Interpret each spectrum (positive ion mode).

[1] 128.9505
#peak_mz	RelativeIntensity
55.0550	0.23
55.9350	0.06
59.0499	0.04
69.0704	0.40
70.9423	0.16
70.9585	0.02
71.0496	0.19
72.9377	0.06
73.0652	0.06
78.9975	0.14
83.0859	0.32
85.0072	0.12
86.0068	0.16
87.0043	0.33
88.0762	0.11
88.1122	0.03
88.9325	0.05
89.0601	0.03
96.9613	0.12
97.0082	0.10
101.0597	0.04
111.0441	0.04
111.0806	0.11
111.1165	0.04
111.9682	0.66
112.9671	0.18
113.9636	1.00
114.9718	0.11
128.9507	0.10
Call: No confident formula. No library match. Observed at 874 s.

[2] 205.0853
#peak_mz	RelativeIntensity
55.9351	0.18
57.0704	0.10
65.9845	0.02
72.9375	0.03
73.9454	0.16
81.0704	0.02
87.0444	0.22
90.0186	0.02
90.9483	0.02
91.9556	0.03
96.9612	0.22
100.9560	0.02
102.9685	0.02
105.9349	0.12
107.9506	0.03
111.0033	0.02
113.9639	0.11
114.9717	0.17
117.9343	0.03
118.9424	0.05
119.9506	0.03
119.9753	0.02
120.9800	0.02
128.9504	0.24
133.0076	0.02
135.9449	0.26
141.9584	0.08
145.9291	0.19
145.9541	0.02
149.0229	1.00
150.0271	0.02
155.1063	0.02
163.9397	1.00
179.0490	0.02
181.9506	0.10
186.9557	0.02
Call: Ion formula probably C12H13O3+. Much of the strong signal is not assigned to this ion. Observed at 874 s.

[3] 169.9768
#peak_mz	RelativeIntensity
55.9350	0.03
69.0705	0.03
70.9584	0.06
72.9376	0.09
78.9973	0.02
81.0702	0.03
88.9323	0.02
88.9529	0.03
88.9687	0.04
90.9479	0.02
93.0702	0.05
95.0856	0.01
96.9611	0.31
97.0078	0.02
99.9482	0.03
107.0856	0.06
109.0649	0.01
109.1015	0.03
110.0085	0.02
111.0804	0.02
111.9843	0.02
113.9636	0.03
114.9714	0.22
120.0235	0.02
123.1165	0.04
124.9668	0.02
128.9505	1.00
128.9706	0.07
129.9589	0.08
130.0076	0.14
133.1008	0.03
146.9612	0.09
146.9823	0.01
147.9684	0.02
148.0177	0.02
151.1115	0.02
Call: Probably not a sample metabolite as such: iron adduct ion, FeC4H6N2O2+. Observed at 874 s.

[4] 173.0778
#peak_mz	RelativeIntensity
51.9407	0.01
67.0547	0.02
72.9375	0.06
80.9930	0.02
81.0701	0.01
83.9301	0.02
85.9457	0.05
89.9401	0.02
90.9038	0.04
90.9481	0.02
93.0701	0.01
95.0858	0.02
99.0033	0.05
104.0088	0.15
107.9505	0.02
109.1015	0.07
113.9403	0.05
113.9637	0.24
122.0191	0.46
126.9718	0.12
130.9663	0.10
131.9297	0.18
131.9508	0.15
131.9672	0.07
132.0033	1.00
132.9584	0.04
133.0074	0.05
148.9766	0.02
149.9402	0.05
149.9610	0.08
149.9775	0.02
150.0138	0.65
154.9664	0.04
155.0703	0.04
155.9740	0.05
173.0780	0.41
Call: Ion formula probably C6H14NaO4+. This spectrum alone may not be enough to confirm it. Much of the strong signal is not assigned to this ion. Observed at 875 s.

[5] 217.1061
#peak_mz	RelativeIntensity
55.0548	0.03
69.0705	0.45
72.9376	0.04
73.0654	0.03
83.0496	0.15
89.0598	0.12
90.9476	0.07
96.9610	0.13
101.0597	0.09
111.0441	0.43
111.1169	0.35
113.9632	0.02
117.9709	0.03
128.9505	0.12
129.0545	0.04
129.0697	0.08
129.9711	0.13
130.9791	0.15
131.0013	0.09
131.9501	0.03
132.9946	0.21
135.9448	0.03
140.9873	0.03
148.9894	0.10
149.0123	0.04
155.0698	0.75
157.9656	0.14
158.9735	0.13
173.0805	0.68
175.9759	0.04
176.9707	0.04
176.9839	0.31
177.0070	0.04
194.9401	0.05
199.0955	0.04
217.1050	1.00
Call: Tentative formulas, best first: C10H17O5+ (55% of fragment height). The first would be C10H16O5 as [M+H]+. If C10H17O5+: main product ions: 199.0955 C10H15O4+, 173.0805 C8H13O4+, 155.0698 C8H11O3+, 129.0545 C6H9O3+, 111.1169 C8H15+, 111.0441 C6H7O2+, 101.0597 C5H9O2+, 89.0598 C4H9O2+, 83.0496 C5H7O+, 69.0705 C5H9+, 55.0548 C4H7+. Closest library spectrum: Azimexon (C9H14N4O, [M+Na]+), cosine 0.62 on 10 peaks; too weak to name it. Observed at 875 s.

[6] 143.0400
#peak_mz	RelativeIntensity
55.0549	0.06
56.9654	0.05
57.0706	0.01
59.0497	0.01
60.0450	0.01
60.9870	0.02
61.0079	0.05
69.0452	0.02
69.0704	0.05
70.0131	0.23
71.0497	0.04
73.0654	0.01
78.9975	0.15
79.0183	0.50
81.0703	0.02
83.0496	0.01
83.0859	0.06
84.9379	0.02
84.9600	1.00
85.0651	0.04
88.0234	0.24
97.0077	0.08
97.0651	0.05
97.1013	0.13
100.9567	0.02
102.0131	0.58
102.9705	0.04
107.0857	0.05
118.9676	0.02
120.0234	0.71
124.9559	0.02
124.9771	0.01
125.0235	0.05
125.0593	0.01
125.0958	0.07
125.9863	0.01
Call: No confident formula. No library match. Observed at 876 s.

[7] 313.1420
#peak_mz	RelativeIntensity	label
84.9600	0.07
91.0545	1.00	C7H7+
92.0579	0.04
149.0229	0.46	C8H5O3+
150.0264	0.02
174.8996	0.13
192.9104	0.09
202.8944	0.15
220.9049	0.15
230.8891	0.20
238.9156	0.02
248.9000	0.26
248.9248	0.01
266.9108	0.04
267.8965	0.01
Call: [M+H]+ of C19H20O4; a weak lead is Benzyl butyl phthalate, CCCCOC(=O)c1ccccc1C(=O)OCc1ccccc1 or something close to it. Observed at 877 s.
Ranked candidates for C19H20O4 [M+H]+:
- Benzyl butyl phthalate, CCCCOC(=O)c1ccccc1C(=O)OCc1ccccc1: 0.67
- something else: 0.33

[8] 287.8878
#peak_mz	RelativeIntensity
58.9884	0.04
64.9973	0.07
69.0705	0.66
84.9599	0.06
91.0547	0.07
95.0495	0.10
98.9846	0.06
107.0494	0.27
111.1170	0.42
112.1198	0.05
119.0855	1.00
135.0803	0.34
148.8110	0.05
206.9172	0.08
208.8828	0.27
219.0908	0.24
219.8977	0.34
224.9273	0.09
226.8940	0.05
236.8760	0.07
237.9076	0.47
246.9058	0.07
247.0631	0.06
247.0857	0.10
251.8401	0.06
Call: By mass alone: 69.0705 C5H9+. No confident formula. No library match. Observed at 877 s.

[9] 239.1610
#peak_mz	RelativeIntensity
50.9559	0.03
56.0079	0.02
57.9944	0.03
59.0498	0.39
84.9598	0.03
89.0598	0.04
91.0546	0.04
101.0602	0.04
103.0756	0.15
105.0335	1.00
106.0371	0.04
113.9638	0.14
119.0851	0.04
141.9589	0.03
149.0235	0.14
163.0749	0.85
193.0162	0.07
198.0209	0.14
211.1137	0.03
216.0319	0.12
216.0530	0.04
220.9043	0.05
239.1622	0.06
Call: Ion formula probably C12H24NaO3+. This spectrum alone may not be enough to confirm it. Observed at 877 s.

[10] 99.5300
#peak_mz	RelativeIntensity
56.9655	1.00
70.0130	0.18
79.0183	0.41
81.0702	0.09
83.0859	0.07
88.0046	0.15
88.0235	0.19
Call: No confident formula. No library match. Observed at 877 s.

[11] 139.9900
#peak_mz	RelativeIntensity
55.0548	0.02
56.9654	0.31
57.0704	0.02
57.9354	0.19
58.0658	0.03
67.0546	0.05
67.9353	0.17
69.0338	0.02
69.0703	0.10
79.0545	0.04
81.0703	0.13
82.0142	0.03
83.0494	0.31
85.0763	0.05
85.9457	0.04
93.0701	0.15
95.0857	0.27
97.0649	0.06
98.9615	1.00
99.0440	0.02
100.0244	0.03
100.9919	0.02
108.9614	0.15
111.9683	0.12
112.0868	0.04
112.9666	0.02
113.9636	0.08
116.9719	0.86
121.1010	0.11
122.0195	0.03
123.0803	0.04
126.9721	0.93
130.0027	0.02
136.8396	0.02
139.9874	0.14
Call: No confident formula. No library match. Observed at 878 s.

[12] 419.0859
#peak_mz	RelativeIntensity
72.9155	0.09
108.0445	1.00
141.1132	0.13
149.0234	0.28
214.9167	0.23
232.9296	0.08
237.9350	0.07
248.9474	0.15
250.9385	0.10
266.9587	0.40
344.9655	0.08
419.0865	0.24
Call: Likely inorganic or metal-containing ion. This scan alone may not settle the call. Observed at 879 s.

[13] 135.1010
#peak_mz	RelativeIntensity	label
59.0497	0.05	C3H7O+ (loss of C3H8O2)
73.0652	1.00	C4H9O+ (loss of C2H6O2)
74.0685	0.02
89.0599	0.20	C4H9O2+ (loss of C2H6O)
95.0493	0.01
107.0494	0.02
107.0855	0.01
113.9627	0.01
117.0908	0.04
117.9593	0.01
Call: [M+H]+ of C6H14O3, probably 2-(2-Ethoxyethoxy)ethanol, CCOCCOCCO. Class: Organooxygen compounds. Observed at 879 s.
Ranked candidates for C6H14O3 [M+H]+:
- 2-(2-Ethoxyethoxy)ethanol, CCOCCOCCO: 0.80
- something else: 0.20

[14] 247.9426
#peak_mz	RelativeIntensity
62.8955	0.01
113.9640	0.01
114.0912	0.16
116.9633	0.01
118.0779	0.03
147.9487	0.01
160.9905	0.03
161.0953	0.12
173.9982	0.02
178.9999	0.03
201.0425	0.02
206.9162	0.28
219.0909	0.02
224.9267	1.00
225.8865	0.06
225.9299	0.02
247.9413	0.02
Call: Probably not a sample metabolite as such: iron adduct ion, FeC6H8O5S+. Observed at 879 s.

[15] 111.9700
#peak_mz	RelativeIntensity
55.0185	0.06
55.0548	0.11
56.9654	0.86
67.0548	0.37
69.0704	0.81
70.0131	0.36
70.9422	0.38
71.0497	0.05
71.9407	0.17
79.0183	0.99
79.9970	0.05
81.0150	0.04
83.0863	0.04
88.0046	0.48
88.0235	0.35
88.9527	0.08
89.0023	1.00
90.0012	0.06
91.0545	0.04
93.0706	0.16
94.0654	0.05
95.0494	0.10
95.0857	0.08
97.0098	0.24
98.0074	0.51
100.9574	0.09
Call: No confident formula. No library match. Observed at 880 s.

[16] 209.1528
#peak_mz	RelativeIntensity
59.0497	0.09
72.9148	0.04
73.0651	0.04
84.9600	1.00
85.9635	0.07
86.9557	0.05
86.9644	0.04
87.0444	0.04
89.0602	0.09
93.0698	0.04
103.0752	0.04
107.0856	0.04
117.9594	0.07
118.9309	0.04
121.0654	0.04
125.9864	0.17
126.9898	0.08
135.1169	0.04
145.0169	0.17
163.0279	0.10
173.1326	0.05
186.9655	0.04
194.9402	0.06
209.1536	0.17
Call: Ion formula C13H21O2+; adduct and structure open. This scan alone may not settle the call. Much of the strong signal is not assigned to this ion. Observed at 880 s.

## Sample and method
Listed for the study as a whole: Bacteria, Fungi
Instrument: Q Exactive Plus
Study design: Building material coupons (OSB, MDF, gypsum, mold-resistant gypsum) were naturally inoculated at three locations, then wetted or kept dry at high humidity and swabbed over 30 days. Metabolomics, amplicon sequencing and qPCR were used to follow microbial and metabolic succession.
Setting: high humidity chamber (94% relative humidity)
Material: building material coupon swab
Data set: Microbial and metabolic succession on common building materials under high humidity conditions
